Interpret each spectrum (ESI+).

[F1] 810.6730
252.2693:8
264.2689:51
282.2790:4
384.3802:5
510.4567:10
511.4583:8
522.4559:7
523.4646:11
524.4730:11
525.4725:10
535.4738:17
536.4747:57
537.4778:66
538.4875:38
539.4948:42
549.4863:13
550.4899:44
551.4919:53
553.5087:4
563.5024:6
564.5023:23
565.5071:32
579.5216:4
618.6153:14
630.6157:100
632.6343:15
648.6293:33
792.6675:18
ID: Losses from the precursor: H2O to 792.6675, C6H12O6 to 630.6157. RT = 10.2 min

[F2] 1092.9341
264.2682:4
618.6149:2
630.6141:17 = C42H80NO2+
632.6315:3
648.6251:15 = C42H82NO3+
793.6694:2
1074.9181:100 = C66H124NO9+ (loss of H2O)
1092.9292:21 = C66H126NO10+ (precursor)
ID: C66H126NO10+; most likely C66H125NO10 as [M+H]+. No structure assigned. Class: Sphingolipids. RT = 10.1 min.
Structure candidates for C66H125NO10 [M+H]+, most likely first: CCCCCCC=CCCCCCCCCCC(=O)OC1C(OCC(NC(=O)C(O)CCCCCCCCCCCCCCCCCCCCCC)C(O)C=CCCCCCCCCCCCCC)OC(CO)C(O)C1O, p=0.15; other, p=0.85

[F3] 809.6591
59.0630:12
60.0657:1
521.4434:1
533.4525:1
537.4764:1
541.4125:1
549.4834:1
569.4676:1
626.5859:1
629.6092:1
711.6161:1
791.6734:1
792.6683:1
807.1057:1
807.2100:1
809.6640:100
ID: Ion formula C50H90NaO6+; adduct and structure open. This ion alone may not settle the call. RT = 9.8 min

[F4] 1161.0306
264.2671:4 = C18H34N+
612.6080:5
630.6174:17
632.6318:3
648.6258:2
1143.0231:96 = C72H136NO8+ (loss of H2O)
1161.0337:100 = C72H138NO9+ (precursor)
ID: C72H138NO9+; most likely C72H137NO9 as [M+H]+. No structure assigned. RT = 10.8 min

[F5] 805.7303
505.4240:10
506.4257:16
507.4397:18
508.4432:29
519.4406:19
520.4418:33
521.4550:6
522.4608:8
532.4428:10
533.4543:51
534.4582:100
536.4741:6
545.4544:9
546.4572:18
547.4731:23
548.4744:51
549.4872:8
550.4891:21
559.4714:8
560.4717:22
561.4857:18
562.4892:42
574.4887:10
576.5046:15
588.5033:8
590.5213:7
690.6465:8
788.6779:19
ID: Best ion formula, uncertain: C51H97O6+. RT = 9.8 min

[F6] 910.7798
337.2786:1
339.2860:1
549.4810:1
565.5248:1
575.5041:2 = C37H67O4+
587.5040:4 = C38H67O4+
589.5230:13
597.4834:4 = C39H65O4+
601.5143:6 = C39H69O4+
601.5496:2
603.5339:3 = C39H71O4+
611.4818:1
611.5078:6 = C40H67O4+
613.5168:5 = C40H69O4+
621.4893:2
623.4935:4
625.5164:3 = C41H69O4+
630.6300:1
637.4978:1
639.5449:1
827.6993:4
828.7101:30 = C52H94NO6+ (loss of C6H10)
893.7162:1
893.7685:4
903.7178:2
903.7432:9
903.7924:2
910.7822:100 = C58H104NO6+ (precursor)
ID: Best ion formula, uncertain: C58H104NO6+. RT = 10.3 min

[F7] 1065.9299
237.0845:10
264.2711:2
266.2814:1
604.5900:2
604.6141:1
618.6136:2 = C41H80NO2+
619.6229:3
620.6257:6
620.6617:2
621.6312:10 = C40H81N2O2+
630.6208:1 = C42H80NO2+
635.6466:2 = C41H83N2O2+
636.6250:3 = C41H82NO3+
638.6392:14 = C41H84NO3+
639.6434:25
646.6614:2
664.6301:1
766.6495:23 = C46H88NO7+
792.6742:5 = C48H90NO7+
794.6755:5
871.7007:8
872.7146:2
1047.8846:4
1047.9277:11 = C64H123N2O8+ (loss of H2O)
1048.8611:4
1048.9122:10 = C64H122NO9+ (loss of NH3)
1062.5220:1
1065.9374:100 = C64H125N2O9+ (precursor)
ID: Best ion formula, uncertain: C64H125N2O9+. This ion alone may not settle the call. RT = 10.1 min

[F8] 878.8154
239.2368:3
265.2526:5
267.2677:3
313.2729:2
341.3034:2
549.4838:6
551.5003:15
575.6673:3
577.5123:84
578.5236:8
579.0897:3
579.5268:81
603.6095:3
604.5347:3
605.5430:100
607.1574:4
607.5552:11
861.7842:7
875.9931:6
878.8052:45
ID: Ion formula C55H108NO6+; adduct and structure open. RT = 10.8 min

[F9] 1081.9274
602.5855:9 = C40H76NO2+
620.5952:8 = C40H78NO3+
887.7274:6 = C50H99N2O10+
1005.8859:2
1046.8918:100 = C64H120NO9+ (loss of H2O + NH3)
1063.9167:2
1064.9014:37 = C64H122NO10+ (loss of NH3)
1081.9417:12 = C64H125N2O10+ (precursor)
ID: C64H125N2O10+; most likely C64H121NO10 as [M+NH4]+. No structure assigned. RT = 9.8 min.
Structure candidates for C64H121NO10 [M+NH4]+, most likely first: CCCCCCCCCCCCCC=CC(O)C(COC1OC(CO)C(O)C(O)C1O)NC(=O)CCCCCCCCCC=CCCCCCCCCCCCCCCOC(=O)CCCCCCCCCCCCC, p=0.09; CCCCCCC=CCCCCCCCCCC(=O)OC1C(OCC(NC(=O)C(O)CCCCCCCCCCCCCCCCCCCC)C(O)C=CCCCCCCCCCCCCC)OC(CO)C(O)C1O, p=0.05; CCCCCCCCC=CCCCCCCCC(=O)OCCCCCCCCCCCCCCCCCCCCCCCCCC(=O)NC(COC1OC(CO)C(O)C(O)C1O)C(O)C=CCCCCCCCCC, p=0.04; CCCCCCCCC=CCCCCCCCC(=O)OCCCCCCCCCCCCCCCCCCCCCC(=O)NC(COC1OC(CO)C(O)C(O)C1O)C(O)C=CCCCCCCCCCCCCC (in silico), p=0.04; CCCCCCCCC=CCCCCCCCC(=O)OCCCCCCCCCCCCCCCCCCCCCCCC(=O)NC(COC1OC(CO)C(O)C(O)C1O)C(O)C=CCCCCCCCCCCC (in silico), p=0.03; other, p=0.75

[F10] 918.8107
573.4863:23 = C37H65O4+
591.4938:4 = C37H67O5+
597.4848:6
599.5012:5
601.5163:5 = C39H69O4+
603.5327:42 = C39H71O4+
605.5464:7 = C39H73O4+
617.5102:13 = C39H69O5+
619.5281:100 = C39H71O5+
621.4861:7
623.5000:3
647.4986:5
901.7614:19
ID: Best ion formula, uncertain: C57H108NO7+. RT = 9.9 min

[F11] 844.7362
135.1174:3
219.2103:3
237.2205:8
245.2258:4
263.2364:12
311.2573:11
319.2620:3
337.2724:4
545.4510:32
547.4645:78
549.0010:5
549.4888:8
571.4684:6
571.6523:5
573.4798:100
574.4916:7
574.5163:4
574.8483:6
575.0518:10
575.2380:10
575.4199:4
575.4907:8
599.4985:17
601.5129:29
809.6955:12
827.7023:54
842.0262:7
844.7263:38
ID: Ion formula C53H98NO6+; adduct and structure open. RT = 10.0 min

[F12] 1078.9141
264.2669:4
616.5989:14 = C41H78NO2+
634.6105:12 = C41H80NO3+
1060.9058:100 = C65H122NO9+ (loss of H2O)
1078.9178:29 = C65H124NO10+ (precursor)
ID: C65H124NO10+; most likely C65H123NO10 as [M+H]+. No structure assigned. RT = 9.9 min.
Structure candidates for C65H123NO10 [M+H]+, most likely first: CCCCCCC=CCCCCCCCCCC(=O)OC1C(OCC(NC(=O)C(O)CCCCCCCCCCCCCCCCCCCCCC)C(O)C=CCCCCCCCCCCCC)OC(CO)C(O)C1O, p=0.23; CCCCCCCCC=CCCCCCCCC(=O)OC1C(OCC(NC(=O)C(O)CCCCCCCCCCCCCCCCCCCCC)C(O)C=CCCCCCCCCCCCCC)OC(CO)C(O)C1O (in silico), p=0.03; other, p=0.74

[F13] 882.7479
269.2260:1 = C20H29+
287.2372:1 = C20H31O+
311.2562:1 = C19H35O3+
325.2699:1
337.2698:1
547.4747:1
549.4851:1 = C35H65O4+
559.4555:1
559.4764:1 = C36H63O4+
561.4829:11 = C36H65O4+
573.4895:8 = C37H65O4+
575.4991:2 = C37H67O4+
583.4679:2 = C38H63O4+
585.4875:9 = C38H65O4+
587.5040:7 = C38H67O4+
589.5294:1
597.4851:8 = C39H65O4+
599.5082:2 = C39H67O4+
601.5139:1 = C39H69O4+
611.4980:6
625.5189:1 = C41H69O4+
847.7242:2 = C56H95O5+ (loss of H2O + NH3)
864.8107:1
864.8423:1
865.7180:12
876.7064:3
879.9236:1
882.7485:100 = C56H100NO6+ (precursor)
ID: Ion formula C56H100NO6+; adduct and structure open. RT = 10.0 min

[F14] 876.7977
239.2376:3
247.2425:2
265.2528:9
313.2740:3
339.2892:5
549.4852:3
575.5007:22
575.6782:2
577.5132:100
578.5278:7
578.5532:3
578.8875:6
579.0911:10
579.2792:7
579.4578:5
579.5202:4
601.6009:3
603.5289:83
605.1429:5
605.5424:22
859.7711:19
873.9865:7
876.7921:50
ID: Best ion formula, uncertain: C55H106NO6+. The call may need more than this one scan. RT = 10.6 min

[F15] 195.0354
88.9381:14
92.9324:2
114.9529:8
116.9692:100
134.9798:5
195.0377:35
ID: Reads as inorganic or metal-containing ion. RT = 10.8 min

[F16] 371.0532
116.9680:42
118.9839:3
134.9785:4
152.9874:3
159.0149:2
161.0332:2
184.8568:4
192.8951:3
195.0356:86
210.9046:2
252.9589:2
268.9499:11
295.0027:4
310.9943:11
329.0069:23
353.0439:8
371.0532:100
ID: Reads as metal adduct ion. RT = 11.0 min

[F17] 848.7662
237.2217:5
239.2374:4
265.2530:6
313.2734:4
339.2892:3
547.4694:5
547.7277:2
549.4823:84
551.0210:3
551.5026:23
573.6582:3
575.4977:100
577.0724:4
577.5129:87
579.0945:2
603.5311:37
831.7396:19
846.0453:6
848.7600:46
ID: Best ion formula, uncertain: C53H100NO6+. What was isolated is the M+2 isotope of that ion. RT = 10.4 min

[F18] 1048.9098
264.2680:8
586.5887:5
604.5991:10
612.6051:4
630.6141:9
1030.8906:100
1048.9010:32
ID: Best ion formula, uncertain: C64H122NO9+. RT = 9.9 min

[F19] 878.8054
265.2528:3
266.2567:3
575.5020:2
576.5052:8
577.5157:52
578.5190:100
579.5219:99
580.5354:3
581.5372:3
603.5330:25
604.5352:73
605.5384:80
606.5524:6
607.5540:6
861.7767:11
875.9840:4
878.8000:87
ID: Best ion formula, uncertain: C55H106NO6+. What was isolated is the M+2 isotope of that ion. RT = 10.7 min

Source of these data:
Source: Mus musculus
Time: 36 weeks of age
Genotype: wild type
Material: sciatic nerve
Strain: BTBR
Treatment: control diet
Method: QTOF positive mode
Dataset: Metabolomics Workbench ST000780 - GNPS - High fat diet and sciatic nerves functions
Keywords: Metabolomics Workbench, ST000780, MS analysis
